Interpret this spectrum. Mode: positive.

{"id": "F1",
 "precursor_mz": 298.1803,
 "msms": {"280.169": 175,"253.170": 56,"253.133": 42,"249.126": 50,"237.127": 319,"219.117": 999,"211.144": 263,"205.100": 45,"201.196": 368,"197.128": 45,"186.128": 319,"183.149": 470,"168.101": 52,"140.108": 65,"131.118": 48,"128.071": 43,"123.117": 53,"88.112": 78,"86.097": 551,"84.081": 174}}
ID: By mass alone: 140.108 C8H14NO+, 123.117 C9H15+, 88.112 C5H14N+, 86.097 C5H12N+, 84.081 C5H10N+. No formula scored well. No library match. RT = 2.7 min

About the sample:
Sample origin: Homo sapiens
MS platform: Q Exactive
Material: tooth powder
Clinical group: no disease reported
Method: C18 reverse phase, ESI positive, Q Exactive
Extract: methanol-water (1:1)
Dataset: phase2 1000 teeth
Tags: Teeth, Stains
